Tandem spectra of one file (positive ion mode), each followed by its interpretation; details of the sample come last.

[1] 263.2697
> 132.139(1.000) C7H18NO+
> 104.992(0.100)
> 245.154(0.043)
Call: Tentative composition C14H35N2O2+. (p = 0.74). tR 17.3 min.

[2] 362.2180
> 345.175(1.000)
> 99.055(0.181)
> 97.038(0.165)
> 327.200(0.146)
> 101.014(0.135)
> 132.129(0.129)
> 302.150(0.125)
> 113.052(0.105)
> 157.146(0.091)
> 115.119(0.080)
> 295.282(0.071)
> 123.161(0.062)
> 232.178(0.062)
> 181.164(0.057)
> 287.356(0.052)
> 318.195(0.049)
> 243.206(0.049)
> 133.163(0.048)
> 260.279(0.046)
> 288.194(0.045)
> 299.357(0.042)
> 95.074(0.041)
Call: Ion formula C17H32NO7+; adduct and structure open. A better scan would help confirm this. tR 17.4 min.

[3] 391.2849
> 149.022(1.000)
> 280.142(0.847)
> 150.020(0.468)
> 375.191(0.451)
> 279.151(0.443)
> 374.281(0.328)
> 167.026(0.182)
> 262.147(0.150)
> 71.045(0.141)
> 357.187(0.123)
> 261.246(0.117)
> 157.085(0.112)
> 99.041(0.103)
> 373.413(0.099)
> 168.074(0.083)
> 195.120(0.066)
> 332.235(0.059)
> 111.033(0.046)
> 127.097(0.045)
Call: Tentative composition C24H39O4+. Some main peaks are unassigned, so the spectrum may be mixed. tR 16.4 min.

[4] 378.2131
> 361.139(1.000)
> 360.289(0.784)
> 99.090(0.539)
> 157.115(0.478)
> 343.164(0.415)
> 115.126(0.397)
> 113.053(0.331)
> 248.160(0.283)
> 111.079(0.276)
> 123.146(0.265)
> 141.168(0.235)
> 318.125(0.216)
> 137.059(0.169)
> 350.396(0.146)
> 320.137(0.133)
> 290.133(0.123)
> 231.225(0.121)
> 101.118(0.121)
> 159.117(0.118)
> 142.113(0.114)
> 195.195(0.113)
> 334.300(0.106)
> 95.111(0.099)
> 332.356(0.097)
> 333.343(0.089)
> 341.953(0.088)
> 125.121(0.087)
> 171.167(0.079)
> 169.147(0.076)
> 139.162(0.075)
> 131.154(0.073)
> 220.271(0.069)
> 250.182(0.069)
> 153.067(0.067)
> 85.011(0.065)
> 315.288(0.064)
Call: Low-mass fragments fit 159.117 C12H15+, 153.067 C7H9N2O2+, 131.154 C7H19N2+. Formula: undetermined. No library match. tR 16.0 min.

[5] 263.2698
> 132.139(1.000) C7H18NO+
> 104.992(0.087)
Call: Tentative composition C14H35N2O2+. (p = 0.74). tR 16.3 min.

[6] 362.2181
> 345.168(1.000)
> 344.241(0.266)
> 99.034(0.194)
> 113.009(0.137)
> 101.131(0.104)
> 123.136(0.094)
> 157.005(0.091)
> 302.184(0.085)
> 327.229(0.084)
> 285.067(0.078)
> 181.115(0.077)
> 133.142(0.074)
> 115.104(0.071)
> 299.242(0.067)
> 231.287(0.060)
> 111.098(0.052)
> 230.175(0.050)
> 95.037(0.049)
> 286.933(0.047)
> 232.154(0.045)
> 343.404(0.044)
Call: Ion formula C17H32NO7+; adduct and structure open. A better scan would help confirm this. tR 16.8 min.

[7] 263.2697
> 132.139(1.000) C7H18NO+
> 104.993(0.095)
Call: Tentative composition C14H35N2O2+. (p = 0.74). tR 16.8 min.

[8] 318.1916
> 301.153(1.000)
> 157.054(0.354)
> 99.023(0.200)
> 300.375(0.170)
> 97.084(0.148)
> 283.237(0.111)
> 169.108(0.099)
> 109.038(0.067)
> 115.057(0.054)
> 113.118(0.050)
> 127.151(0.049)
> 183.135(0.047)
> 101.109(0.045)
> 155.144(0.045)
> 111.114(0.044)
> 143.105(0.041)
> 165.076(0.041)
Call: Ion formula C15H28NO6+; adduct and structure open. A better scan would help confirm this. tR 17.0 min.

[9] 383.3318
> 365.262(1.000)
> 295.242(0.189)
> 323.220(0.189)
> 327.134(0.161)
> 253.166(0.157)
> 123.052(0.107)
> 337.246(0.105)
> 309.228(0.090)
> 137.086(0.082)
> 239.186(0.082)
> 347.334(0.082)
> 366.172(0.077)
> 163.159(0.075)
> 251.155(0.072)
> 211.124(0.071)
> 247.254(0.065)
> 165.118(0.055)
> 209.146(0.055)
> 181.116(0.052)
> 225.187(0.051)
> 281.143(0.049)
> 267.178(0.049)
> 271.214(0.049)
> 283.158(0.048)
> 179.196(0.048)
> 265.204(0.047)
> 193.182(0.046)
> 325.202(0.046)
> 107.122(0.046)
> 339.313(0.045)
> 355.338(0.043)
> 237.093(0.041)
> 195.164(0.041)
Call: Tentative composition C27H43O+. tR 17.2 min.

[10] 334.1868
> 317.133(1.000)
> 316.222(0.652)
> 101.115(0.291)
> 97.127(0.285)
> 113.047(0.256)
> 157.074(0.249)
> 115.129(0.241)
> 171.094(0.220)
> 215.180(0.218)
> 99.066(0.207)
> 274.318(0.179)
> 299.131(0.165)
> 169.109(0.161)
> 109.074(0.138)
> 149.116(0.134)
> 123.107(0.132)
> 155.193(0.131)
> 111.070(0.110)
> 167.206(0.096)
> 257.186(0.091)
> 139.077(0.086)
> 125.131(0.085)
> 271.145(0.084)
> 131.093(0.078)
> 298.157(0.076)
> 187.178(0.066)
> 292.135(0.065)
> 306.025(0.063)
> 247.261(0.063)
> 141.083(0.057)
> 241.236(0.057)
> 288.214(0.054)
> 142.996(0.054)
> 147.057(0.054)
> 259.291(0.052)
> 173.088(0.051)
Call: Low-mass fragments fit 169.109 C7H13N4O+, 99.066 C3H7N4+. Formula: undetermined. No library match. tR 16.0 min.

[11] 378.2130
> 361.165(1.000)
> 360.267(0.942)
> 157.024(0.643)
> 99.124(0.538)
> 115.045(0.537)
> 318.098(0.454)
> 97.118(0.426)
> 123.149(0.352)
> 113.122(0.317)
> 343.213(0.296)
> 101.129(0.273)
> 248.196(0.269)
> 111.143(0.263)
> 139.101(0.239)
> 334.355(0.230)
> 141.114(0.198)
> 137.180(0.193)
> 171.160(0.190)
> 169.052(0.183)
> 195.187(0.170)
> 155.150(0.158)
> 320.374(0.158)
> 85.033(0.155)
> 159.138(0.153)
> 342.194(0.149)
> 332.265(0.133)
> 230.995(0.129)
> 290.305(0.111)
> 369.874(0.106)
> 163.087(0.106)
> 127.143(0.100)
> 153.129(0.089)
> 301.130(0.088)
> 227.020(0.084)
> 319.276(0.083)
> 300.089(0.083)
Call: Low-mass fragments fit 159.138 C9H19O2+, 141.114 C6H13N4+. Formula: undetermined. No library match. tR 16.7 min.

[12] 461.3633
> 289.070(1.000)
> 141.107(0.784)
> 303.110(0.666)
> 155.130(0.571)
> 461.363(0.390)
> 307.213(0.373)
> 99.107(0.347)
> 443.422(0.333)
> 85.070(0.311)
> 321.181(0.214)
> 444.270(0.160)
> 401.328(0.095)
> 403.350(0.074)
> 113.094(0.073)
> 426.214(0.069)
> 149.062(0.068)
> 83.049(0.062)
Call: Tentative composition C29H49O4+. A better scan would help confirm this. Some main peaks are unassigned, so the spectrum may be mixed. tR 16.5 min.

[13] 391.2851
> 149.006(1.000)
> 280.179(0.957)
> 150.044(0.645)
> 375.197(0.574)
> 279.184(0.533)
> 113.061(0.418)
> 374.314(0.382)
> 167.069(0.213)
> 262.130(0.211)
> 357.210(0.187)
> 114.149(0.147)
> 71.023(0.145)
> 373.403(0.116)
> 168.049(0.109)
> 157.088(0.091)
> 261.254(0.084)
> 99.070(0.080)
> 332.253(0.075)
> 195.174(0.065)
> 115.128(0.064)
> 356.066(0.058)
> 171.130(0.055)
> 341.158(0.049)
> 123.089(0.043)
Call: Tentative composition C24H39O4+. Some main peaks are unassigned, so the spectrum may be mixed. tR 17.1 min.

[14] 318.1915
> 301.165(1.000) C15H25O6+ (loss of NH3)
> 157.032(0.349)
> 99.057(0.196)
> 300.344(0.124)
> 97.100(0.118)
> 169.165(0.097)
> 283.155(0.080) C15H23O5+ (loss of H2O + NH3)
> 113.041(0.074)
> 115.142(0.064)
> 101.055(0.063)
> 109.101(0.055) C8H13+
> 243.155(0.047)
> 141.109(0.046)
> 125.065(0.046)
> 127.081(0.046)
> 123.127(0.044)
Call: Tentative composition C15H28NO6+. (p = 0.60). tR 16.2 min.

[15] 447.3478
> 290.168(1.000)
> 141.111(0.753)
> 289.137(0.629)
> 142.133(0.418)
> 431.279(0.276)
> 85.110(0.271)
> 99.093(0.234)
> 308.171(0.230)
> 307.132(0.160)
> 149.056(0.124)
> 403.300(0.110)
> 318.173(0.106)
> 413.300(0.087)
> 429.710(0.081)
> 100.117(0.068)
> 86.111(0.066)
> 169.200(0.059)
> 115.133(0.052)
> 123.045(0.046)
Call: Tentative composition C28H47O4+. Some main peaks are unassigned, so the spectrum may be mixed. tR 16.1 min.

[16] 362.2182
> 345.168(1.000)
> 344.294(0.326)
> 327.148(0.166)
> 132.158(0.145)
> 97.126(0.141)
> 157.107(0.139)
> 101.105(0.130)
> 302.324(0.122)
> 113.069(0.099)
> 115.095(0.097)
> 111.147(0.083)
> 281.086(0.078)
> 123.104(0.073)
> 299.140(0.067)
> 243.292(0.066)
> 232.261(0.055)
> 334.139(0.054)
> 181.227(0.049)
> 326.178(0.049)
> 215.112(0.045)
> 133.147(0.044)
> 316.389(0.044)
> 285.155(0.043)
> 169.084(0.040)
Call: Ion formula C17H32NO7+; adduct and structure open. A better scan would help confirm this. tR 16.4 min.

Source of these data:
MS platform: LTQ Velos ETD
Run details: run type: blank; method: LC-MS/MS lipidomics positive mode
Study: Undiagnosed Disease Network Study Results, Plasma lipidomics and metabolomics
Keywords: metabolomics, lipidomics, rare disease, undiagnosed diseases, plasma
